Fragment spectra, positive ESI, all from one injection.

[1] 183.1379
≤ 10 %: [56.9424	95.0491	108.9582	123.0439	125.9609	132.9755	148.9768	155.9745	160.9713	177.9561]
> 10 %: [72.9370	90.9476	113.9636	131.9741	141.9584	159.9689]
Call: C11H19O2+; most likely C11H18O2 as [M+H]+. No structure assigned. Some main peaks are unassigned, so the spectrum may be mixed. RT = 0.2 min

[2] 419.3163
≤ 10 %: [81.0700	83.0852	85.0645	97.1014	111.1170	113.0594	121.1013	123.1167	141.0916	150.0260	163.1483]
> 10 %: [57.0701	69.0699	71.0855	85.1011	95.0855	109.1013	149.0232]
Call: C26H43O4+; most likely C26H42O4 as [M+H]+. No structure assigned. Likely class: Benzene and substituted derivatives. RT = 0.1 min.
Structure candidates for C26H42O4 [M+H]+, most likely first: Diisononyl phthalate, CC(C)CCCCCCOC(=O)c1ccccc1C(=O)OCCCCCCC(C)C: 30%; Bis(3,5,5-trimethylhexyl) phthalate, CC(CCOC(=O)c1ccccc1C(=O)OCCC(C)CC(C)(C)C)CC(C)(C)C: 5%; bis(2,4-dimethylheptyl) benzene-1,2-dicarboxylate, CCCC(C)CC(C)COC(=O)c1ccccc1C(=O)OCC(C)CC(C)CCC: 3%; none of these: 62%
Fragment ions: m/z 57.0701 C4H9+; m/z 69.0699 C5H9+; m/z 71.0855 C5H11+; m/z 81.0700 C6H9+; m/z 83.0852 C6H11+; m/z 85.1011 C6H13+; m/z 95.0855 C7H11+; m/z 97.1014 C7H13+; m/z 109.1013 C8H13+; m/z 111.1170 C8H15+; m/z 149.0232 C8H5O3+

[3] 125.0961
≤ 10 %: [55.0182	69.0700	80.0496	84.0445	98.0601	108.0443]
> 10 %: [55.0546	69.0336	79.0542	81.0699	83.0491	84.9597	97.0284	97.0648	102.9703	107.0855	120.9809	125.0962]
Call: C8H13O+; most likely C8H12O as [M+H]+. No structure assigned. RT = 0.9 min.
Structure candidates for C8H12O [M+H]+, most likely first: 3-propan-2-ylidenecyclopentan-1-one, CC(C)=C1CCC(=O)C1: 5%; 3,5-Dimethyl-2-cyclohexen-1-one, CC1=CC(=O)CC(C)C1: 4%; 2,4-dimethylcyclohex-2-en-1-one, CC1=CC(C)CCC1=O: 4%; 1-(5-methylcyclopenten-1-yl)ethanone, CC(=O)C1=CCCC1C: 3%; 2,3-Dimethyl-2-cyclohexen-1-one, CC1=C(C)C(=O)CCC1: 3%; none of these: 81%
Fragment ions: m/z 55.0182 C3H3O+ (loss of C5H10); m/z 55.0546 C4H7+ (loss of C4H6O); m/z 69.0336 C4H5O+ (loss of C4H8); m/z 69.0700 C5H9+ (loss of C3H4O); m/z 79.0542 C6H7+ (loss of C2H6O); m/z 81.0699 C6H9+ (loss of C2H4O); m/z 83.0491 C5H7O+ (loss of C3H6); m/z 97.0648 C6H9O+ (loss of C2H4); m/z 107.0855 C8H11+ (loss of H2O); m/z 125.0962 C8H13O+ precursor

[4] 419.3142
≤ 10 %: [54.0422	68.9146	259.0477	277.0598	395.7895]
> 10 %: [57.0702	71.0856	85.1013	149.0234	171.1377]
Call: C26H43O4+; most likely C26H42O4 as [M+H]+. No structure assigned. Likely class: Benzene and substituted derivatives. RT = 0.8 min.
Structure candidates for C26H42O4 [M+H]+, most likely first: Diisononyl phthalate, CC(C)CCCCCCOC(=O)c1ccccc1C(=O)OCCCCCCC(C)C: 30%; Bis(3,5,5-trimethylhexyl) phthalate, CC(CCOC(=O)c1ccccc1C(=O)OCCC(C)CC(C)(C)C)CC(C)(C)C: 5%; bis(2,4-dimethylheptyl) benzene-1,2-dicarboxylate, CCCC(C)CC(C)COC(=O)c1ccccc1C(=O)OCC(C)CC(C)CCC: 3%; none of these: 62%
Fragment ions: m/z 57.0702 C4H9+; m/z 71.0856 C5H11+; m/z 85.1013 C6H13+; m/z 149.0234 C8H5O3+; m/z 171.1377 C10H19O2+

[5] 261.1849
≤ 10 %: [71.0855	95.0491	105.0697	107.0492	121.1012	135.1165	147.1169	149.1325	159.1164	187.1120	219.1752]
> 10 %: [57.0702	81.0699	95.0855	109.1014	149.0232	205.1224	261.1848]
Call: Tentative composition C17H25O2+. RT = 0.2 min.
Fragment ions: m/z 57.0702 C4H9+; m/z 71.0855 C5H11+; m/z 81.0699 C6H9+; m/z 95.0491 C6H7O+; m/z 95.0855 C7H11+; m/z 105.0697 C8H9+; m/z 107.0492 C7H7O+; m/z 109.1014 C8H13+; m/z 121.1012 C9H13+; m/z 135.1165 C10H15+; m/z 147.1169 C11H15+; m/z 149.1325 C11H17+; m/z 159.1164 C12H15+; m/z 187.1120 C13H15O+ (loss of C4H10O); m/z 205.1224 C13H17O2+ (loss of C4H8); m/z 219.1752 C15H23O+ (loss of C2H2O); m/z 261.1848 C17H25O2+ precursor

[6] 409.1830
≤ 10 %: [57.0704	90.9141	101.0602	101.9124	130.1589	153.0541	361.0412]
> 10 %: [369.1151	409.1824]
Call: Tentative composition C16H34KO9+. This ion alone may not settle the call. RT = 1.0 min

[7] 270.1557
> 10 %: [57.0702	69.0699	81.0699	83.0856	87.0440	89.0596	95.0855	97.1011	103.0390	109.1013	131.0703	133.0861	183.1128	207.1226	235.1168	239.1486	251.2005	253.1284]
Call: Tentative composition C11H20N5O3+. This scan alone may not settle the call. RT = 0.5 min.
Fragment ions: m/z 57.0702 C4H9+; m/z 69.0699 C5H9+; m/z 81.0699 C6H9+; m/z 83.0856 C6H11+; m/z 87.0440 C4H7O2+; m/z 95.0855 C7H11+; m/z 97.1011 C7H13+; m/z 103.0390 C4H7O3+; m/z 109.1013 C8H13+; m/z 131.0703 C6H11O3+; m/z 183.1128 C9H15N2O2+ (loss of C2H5N3O)

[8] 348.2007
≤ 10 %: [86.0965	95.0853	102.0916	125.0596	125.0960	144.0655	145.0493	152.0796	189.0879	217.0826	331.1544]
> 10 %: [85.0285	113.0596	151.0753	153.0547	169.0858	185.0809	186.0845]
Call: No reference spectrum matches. Ranked ion formulas (unconfirmed): C16H30NO7+, score 0.22. By mass alone: 151.0753 C9H11O2+, 113.0596 C6H9O2+, 85.0285 C4H5O2+. RT = 0.8 min

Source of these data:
Source given for the study: built environment
Mass spectrometer: Q Exactive
Sample: method: C18 positive ESI Q Exactive Plus; setting: research building; surface location: building_door_handle; material: metal surface swab; extract: 50% ethanol
Dataset: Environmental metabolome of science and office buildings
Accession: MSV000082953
